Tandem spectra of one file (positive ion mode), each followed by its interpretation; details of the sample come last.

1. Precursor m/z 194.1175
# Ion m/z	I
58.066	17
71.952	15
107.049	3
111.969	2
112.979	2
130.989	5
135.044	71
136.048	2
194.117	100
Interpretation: Neutral losses: C3H9N to 135.044. Fragment formulas: 135.044 C8H7O2+, 107.049 C7H7O+, 58.066 C3H8N+. Likely formula C11H16NO2 ([M]+, ion C11H16NO2+). Confidence 0.80. Eluted at 3.8 min.
Candidates for C11H16NO2 [M]+, with the chance of each: 48% (4-carboxyphenyl)methyl-trimethylazanium, C[N+](C)(C)Cc1ccc(C(=O)O)cc1; 3% (3-carboxyphenyl)methyl-trimethylazanium, C[N+](C)(C)Cc1cccc(C(=O)O)c1; 49% something else

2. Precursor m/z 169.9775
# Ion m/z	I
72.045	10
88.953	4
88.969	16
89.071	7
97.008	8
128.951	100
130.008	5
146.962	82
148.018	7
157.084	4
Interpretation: Likely inorganic or metal-containing ion. Confidence 0.80. Eluted at 3.5 min.

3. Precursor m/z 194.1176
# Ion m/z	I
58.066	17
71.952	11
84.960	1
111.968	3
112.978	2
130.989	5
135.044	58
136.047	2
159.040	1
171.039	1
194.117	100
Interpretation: Neutral losses: C3H9N to 135.044. Likely formula C11H16NO2 ([M]+, ion C11H16NO2+). Confidence 0.80. Eluted at 3.4 min.
Candidates for C11H16NO2 [M]+, with the chance of each: 48% (4-carboxyphenyl)methyl-trimethylazanium, C[N+](C)(C)Cc1ccc(C(=O)O)cc1; 3% (3-carboxyphenyl)methyl-trimethylazanium, C[N+](C)(C)Cc1cccc(C(=O)O)c1; 49% something else

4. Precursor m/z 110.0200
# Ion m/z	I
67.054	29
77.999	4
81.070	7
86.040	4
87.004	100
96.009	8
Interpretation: Probably not a sample metabolite as such: magnesium adduct ion, MgC2H4N3O+. This scan alone may not settle the call. Confidence 0.90. Eluted at 3.9 min.

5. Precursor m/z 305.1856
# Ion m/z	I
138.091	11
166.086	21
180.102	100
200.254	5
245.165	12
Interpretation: Neutral losses: C2H4O2 to 245.165. Main product ions: 245.165 C15H21N2O+, 180.102 C10H14NO2+, 166.086 C9H12NO2+, 138.091 C8H12NO+. Tentative composition C17H25N2O3+. Confidence 0.75. Eluted at 3.3 min.
Candidates for C17H24N2O3 [M+H]+, with the chance of each: 11% methyl (2S)-2-(cyclohexylcarbamoylamino)-3-phenylpropanoate, COC(=O)C(Cc1ccccc1)NC(=O)NC1CCCCC1; 89% something else

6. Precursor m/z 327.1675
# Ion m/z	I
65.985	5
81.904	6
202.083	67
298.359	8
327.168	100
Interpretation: Likely formula C17H24N2O3 ([M+Na]+, ion C17H24N2NaO3+). Confidence 0.82. Eluted at 3.9 min.

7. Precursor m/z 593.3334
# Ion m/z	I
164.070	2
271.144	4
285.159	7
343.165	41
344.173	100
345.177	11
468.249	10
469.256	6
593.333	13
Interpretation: Fragment formulas: 468.249 C26H34N3O5+, 343.165 C19H23N2O4+, 285.159 C17H21N2O2+, 271.144 C16H19N2O2+. Likely formula C33H44N4O6 ([M+H]+, ion C33H45N4O6+). Confidence 0.74. Eluted at 3.9 min.
Candidates for C33H44N4O6 [M+H]+, with the chance of each: 16% CCC1=C(C)C(Cc2[nH]c(C=C3N=C(CC4NC(=O)C(C)C4CC)C(C)=C3CCC(=O)O)c(CCC(=O)O)c2C)NC1=O (in silico); 84% something else

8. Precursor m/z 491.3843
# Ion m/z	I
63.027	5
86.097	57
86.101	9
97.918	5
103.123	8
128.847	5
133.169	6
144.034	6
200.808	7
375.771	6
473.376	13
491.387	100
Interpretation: Likely formula C29H50N2O4 ([M+H]+, ion C29H51N2O4+). This scan alone may not settle the call. Confidence 0.86. Eluted at 3.9 min.
Candidates for C29H50N2O4 [M+H]+, with the chance of each: 18% CC(CCC(=O)NCCCCCN)C1CCC2C3C(=O)CC4CC(O)CCC4(C)C3CC(O)C12C (in silico); 82% something else

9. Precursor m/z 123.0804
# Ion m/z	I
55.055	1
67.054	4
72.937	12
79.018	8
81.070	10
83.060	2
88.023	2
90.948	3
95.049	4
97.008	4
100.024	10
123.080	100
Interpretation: Neutral losses: C2H4 to 95.049, C2H2O to 81.070. Fragments: 81.070 C6H9+, 79.018 C5H3O+. Likely formula C8H10O ([M+H]+, ion C8H11O+). Eluted at 3.7 min.

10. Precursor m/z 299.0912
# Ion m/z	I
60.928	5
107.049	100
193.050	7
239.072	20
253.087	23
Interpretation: Fragment formulas: 193.050 C10H9O4+, 107.049 C7H7O+. Likely formula C17H14O5 ([M+H]+, ion C17H15O5+). Confidence 0.85. Eluted at 3.5 min.
Candidates for C17H14O5 [M+H]+, with the chance of each: 49% O=C1C=C(c2ccc(O)cc2O)C(Cc2ccc(O)cc2)O1; 4% O=C(O)C=C1c2ccc(O)cc2OC1Cc1ccc(O)cc1; 3% O=C1OC(Cc2ccc(O)cc2)C(c2ccc(O)cc2)=C1O; 44% something else

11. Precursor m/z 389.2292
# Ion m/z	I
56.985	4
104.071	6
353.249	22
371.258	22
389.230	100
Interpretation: Composition C21H34NaO5+; not identified further. This scan alone may not settle the call. Eluted at 3.7 min.

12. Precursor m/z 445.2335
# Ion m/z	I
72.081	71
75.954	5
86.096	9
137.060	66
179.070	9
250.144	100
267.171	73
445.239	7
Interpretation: Fragments: 267.171 C14H23N2O3+, 250.144 C14H20NO3+. [M+H]+ of C24H32N2O6; best candidate, uncertain: JBIR-94, COc1cc(CCC(=O)NCCCCNC(=O)CCc2ccc(O)c(OC)c2)ccc1O. Confidence 0.69. Eluted at 3.4 min.
Candidates for C24H32N2O6 [M+H]+, with the chance of each: 69% JBIR-94, COc1cc(CCC(=O)NCCCCNC(=O)CCc2ccc(O)c(OC)c2)ccc1O; 31% something else

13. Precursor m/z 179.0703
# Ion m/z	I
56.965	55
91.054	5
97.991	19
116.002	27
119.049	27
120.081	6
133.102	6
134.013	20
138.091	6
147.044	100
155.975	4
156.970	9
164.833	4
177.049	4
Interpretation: Neutral losses: CH4O to 147.044, C2H4O2 to 119.049. Fragment formulas: 147.044 C9H7O2+, 119.049 C8H7O+, 91.054 C7H7+. [M+H]+ of C10H10O3, probably Methyl 4-hydroxycinnamate, COC(=O)C=Cc1ccc(O)cc1. Likely class: Cinnamic acids and derivatives. Confidence 0.72. Eluted at 3.8 min.
Candidates for C10H10O3 [M+H]+, with the chance of each: 72% Methyl 4-hydroxycinnamate, COC(=O)C=Cc1ccc(O)cc1; 28% something else

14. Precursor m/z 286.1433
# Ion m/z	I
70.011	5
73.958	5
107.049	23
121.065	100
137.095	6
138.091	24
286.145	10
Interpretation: Assigned ions: 138.091 C8H12NO+, 137.095 C9H13O+, 121.065 C8H9O+, 107.049 C7H7O+. [M+H]+ of C17H19NO3, probably 3-(4-hydroxyphenyl)-N-[2-(4-hydroxyphenyl)ethyl]propanamide, O=C(CCc1ccc(O)cc1)NCCc1ccc(O)cc1. Confidence 0.72. Eluted at 3.3 min.
Candidates for C17H19NO3 [M+H]+, with the chance of each: 72% 3-(4-hydroxyphenyl)-N-[2-(4-hydroxyphenyl)ethyl]propanamide, O=C(CCc1ccc(O)cc1)NCCc1ccc(O)cc1; 28% something else

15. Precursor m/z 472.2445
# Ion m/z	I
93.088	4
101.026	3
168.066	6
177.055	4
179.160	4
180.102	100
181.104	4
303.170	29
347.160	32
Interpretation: By mass alone: 168.066 C8H10NO3+. Tentative formulas, best first: C25H34N3O6+, score 0.16. Eluted at 3.8 min.

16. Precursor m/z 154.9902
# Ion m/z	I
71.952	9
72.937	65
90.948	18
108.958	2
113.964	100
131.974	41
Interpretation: Likely inorganic or metal-containing ion. Confidence 0.80. Eluted at 3.7 min.

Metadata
Species: Rattus
Mass spectrometer: Q Exactive
Preparation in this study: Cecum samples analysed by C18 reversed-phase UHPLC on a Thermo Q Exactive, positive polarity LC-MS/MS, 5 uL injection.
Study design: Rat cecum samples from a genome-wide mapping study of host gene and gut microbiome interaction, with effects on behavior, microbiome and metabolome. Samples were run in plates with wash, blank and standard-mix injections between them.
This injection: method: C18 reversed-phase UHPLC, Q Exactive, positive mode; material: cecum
Dataset: SEED - Rat Cecum
Tags: SEED, CMI, rat, cecum
MassIVE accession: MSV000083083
